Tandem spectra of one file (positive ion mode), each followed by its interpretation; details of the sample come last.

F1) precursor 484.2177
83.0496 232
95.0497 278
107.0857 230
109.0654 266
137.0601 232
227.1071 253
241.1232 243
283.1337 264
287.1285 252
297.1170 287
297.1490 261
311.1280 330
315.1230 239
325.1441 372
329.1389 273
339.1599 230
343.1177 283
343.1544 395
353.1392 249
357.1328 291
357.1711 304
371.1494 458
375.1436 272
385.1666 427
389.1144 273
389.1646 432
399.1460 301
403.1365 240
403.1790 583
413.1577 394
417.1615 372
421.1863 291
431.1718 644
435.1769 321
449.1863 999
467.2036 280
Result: Small ions: 137.0601 C8H9O2+, 109.0654 C7H9O+, 95.0497 C6H7O+. No confident formula. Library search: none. RT = 5.6 min

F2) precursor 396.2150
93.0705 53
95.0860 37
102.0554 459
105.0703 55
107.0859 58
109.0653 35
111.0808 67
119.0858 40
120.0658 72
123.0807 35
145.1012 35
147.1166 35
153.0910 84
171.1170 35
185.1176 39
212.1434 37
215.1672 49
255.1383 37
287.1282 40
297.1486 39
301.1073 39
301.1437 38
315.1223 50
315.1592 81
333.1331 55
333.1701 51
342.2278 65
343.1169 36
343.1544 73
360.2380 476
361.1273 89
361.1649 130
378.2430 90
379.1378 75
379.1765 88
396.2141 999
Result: Neutral losses: HCl to 360.2380. Small ions: 120.0658 C4H10NO3+, 111.0808 C7H11O+, 102.0554 C4H8NO2+. No confident formula. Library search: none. RT = 5.7 min

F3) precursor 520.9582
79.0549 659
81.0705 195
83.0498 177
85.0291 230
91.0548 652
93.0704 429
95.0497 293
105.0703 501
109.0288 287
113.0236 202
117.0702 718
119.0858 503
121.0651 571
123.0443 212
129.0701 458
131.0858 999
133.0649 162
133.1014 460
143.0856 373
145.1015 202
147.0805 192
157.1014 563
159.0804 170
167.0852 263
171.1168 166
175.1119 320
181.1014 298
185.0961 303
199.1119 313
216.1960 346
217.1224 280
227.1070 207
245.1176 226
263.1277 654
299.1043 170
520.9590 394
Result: Small ions: 131.0858 C10H11+, 117.0702 C9H9+, 79.0549 C6H7+. No confident formula. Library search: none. RT = 5.8 min

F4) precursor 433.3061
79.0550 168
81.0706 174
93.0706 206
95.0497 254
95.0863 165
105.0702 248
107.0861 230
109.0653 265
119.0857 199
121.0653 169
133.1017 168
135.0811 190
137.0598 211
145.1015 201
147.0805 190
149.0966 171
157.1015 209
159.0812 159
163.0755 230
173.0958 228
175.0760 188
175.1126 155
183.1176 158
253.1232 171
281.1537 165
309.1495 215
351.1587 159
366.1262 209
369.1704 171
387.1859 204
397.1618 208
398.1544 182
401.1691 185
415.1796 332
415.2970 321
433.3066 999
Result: Neutral losses: H2O to 415.2970. Fragments: 415.2970 C25H39N2O3+, 109.0653 C7H9O+, 95.0497 C6H7O+. Best ion formula, uncertain: C25H41N2O4+. Estimated probability 0.85. RT = 5.8 min

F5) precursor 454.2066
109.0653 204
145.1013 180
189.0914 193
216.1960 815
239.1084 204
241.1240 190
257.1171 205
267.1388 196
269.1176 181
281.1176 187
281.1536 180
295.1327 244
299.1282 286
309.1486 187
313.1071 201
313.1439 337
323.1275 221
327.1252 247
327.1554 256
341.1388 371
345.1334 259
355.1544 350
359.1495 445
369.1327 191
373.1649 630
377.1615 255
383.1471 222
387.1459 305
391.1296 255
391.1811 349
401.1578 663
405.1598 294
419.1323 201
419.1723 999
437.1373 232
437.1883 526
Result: Peaks explained: 419.1723 C22H27O8+, 216.1960 C12H26NO2+. Best ion formula, uncertain: C22H32NO9+. Estimated probability 0.53. RT = 5.8 min

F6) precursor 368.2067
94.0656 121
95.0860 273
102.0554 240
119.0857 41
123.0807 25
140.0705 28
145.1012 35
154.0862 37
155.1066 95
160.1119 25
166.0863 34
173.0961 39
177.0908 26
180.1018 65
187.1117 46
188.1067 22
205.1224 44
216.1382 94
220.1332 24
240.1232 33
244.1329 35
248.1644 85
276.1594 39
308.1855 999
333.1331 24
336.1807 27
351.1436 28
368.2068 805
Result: Neutral losses: C2H4O2 to 308.1855. Peaks explained: 308.1855 C17H26NO4+, 102.0554 C4H8NO2+, 95.0860 C7H11+. Likely formula C19H29NO6 ([M+H]+, ion C19H30NO6+). Estimated probability 0.78. RT = 5.8 min

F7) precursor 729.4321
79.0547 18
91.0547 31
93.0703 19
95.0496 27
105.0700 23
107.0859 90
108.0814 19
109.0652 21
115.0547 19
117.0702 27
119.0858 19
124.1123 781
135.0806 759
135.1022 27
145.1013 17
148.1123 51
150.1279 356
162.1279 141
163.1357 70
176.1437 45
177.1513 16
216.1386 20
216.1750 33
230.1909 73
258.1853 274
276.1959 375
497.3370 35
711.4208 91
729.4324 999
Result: Main product ions: 276.1959 C17H26NO2+, 135.0806 C9H11O+, 124.1123 C8H14N+. Best ion formula, uncertain: C40H61N2O10+. Estimated probability 0.56. RT = 5.9 min

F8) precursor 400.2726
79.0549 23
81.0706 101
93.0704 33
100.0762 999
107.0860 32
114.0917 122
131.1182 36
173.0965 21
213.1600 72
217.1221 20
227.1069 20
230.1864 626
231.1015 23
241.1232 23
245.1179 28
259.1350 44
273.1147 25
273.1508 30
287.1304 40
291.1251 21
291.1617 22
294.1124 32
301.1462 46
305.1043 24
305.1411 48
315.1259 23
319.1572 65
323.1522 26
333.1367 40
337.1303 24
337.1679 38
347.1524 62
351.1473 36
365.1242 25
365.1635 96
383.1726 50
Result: Small ions: 114.0917 C6H12NO+, 100.0762 C5H10NO+, 81.0706 C6H9+. Candidate ion formulas, none certain: C21H39ClN3O2+, score 0.14. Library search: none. RT = 5.9 min

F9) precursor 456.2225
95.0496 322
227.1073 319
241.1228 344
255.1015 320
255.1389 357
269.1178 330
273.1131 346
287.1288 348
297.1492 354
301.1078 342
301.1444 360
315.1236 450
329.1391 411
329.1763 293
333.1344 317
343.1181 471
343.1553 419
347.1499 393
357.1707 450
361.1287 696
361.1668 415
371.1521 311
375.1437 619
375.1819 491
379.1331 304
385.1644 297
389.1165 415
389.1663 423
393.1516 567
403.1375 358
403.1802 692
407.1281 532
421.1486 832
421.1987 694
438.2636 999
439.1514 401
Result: Fragments: 375.1819 C21H27O6+, 375.1437 C20H23O7+, 361.1287 C19H21O7+, 343.1181 C19H19O6+. Ion formula C22H34NO9+; adduct and structure open. RT = 5.9 min

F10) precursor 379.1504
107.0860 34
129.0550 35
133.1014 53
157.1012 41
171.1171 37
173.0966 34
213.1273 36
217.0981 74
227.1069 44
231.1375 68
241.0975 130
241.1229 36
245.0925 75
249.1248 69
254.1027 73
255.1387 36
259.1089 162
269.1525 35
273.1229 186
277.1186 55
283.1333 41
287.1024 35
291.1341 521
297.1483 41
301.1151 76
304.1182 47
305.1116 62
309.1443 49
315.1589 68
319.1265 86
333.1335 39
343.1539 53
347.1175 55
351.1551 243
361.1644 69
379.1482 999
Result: Neutral losses: CO to 351.1551, C6H10O5 to 217.0981. Small ions: 171.1171 C13H15+, 157.1012 C12H13+, 129.0550 C6H9O3+. No confident formula. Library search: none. RT = 5.9 min

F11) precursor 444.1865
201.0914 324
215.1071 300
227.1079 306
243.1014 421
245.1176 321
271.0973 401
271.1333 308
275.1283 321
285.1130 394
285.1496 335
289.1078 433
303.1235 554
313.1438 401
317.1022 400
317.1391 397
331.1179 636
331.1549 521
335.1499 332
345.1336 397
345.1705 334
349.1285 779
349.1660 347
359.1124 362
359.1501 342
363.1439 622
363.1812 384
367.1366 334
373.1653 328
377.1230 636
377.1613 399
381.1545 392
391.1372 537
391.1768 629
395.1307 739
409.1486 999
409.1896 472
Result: Fragment formulas: 377.1230 C19H21O8+, 363.1439 C19H23O7+, 349.1285 C18H21O7+, 331.1549 C19H23O5+, 331.1179 C18H19O6+, 303.1235 C17H19O5+. Likely formula C20H26O10 ([M+NH4]+, ion C20H30NO10+). Estimated probability 0.97. RT = 5.9 min

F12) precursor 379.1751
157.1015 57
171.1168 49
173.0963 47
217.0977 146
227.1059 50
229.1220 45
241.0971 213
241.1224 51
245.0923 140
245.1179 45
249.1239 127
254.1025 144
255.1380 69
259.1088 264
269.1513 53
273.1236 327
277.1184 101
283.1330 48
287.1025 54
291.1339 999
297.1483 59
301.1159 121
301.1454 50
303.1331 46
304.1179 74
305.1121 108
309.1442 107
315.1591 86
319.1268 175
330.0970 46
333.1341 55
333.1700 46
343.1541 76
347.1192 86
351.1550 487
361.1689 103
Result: Ion formula C20H27O7+; adduct and structure open. A better scan would help confirm this. Some main peaks are unassigned, so the spectrum may be mixed. RT = 6.0 min

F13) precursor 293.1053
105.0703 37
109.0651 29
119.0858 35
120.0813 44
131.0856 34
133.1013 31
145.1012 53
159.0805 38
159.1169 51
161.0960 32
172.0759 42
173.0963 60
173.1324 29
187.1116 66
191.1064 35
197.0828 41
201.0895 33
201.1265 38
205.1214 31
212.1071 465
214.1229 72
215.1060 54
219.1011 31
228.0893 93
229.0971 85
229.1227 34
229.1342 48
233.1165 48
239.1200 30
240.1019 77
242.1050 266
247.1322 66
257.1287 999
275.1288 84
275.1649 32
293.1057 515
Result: Neutral losses: HCl to 257.1287. Peaks explained: 257.1287 C15H17N2O2+, 229.0971 C13H13N2O2+, 212.1071 C14H14NO+. Likely formula C15H17ClN2O2 ([M+H]+, ion C15H18ClN2O2+). Estimated probability 0.74. RT = 6.0 min

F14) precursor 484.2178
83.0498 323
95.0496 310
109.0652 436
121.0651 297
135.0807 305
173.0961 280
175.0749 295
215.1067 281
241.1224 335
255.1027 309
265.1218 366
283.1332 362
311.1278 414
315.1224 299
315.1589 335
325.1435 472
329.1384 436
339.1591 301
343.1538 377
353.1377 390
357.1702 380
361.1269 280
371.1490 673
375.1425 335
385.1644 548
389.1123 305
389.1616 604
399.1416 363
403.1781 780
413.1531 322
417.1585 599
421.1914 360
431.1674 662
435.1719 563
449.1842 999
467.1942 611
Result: Assigned ions: 389.1616 C21H25O7+, 371.1490 C21H23O6+. Likely formula C23H30O10 ([M+NH4]+, ion C23H34NO10+). Estimated probability 0.94. RT = 6.0 min

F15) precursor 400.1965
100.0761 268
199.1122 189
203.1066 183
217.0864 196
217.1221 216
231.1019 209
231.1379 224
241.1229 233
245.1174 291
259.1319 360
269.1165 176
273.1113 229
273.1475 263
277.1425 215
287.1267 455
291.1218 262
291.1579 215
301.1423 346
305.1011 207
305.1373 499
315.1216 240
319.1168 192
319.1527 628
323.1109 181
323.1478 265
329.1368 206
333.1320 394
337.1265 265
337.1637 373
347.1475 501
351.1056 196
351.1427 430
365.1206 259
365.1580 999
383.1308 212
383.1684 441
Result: Ion formula C19H30NO8+; adduct and structure open. A better scan would help confirm this. RT = 6.0 min

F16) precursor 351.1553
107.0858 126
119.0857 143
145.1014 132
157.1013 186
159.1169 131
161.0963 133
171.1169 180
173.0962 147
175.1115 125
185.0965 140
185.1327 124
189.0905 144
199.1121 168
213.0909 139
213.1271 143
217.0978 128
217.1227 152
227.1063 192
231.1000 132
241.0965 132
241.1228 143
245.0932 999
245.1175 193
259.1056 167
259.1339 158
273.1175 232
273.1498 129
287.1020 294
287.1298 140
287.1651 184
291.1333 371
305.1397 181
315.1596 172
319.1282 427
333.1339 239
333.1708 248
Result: Small ions: 171.1169 C13H15+, 157.1013 C12H13+, 119.0857 C9H11+. No confident formula. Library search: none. RT = 6.1 min

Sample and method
Source given for the study: environmental samples
MS platform: Q Exactive
Study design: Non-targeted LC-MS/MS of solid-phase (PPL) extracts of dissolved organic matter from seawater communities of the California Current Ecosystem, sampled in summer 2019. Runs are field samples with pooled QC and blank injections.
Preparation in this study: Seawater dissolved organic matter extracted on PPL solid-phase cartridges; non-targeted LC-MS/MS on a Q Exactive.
Extract: PPL solid-phase extraction
Material: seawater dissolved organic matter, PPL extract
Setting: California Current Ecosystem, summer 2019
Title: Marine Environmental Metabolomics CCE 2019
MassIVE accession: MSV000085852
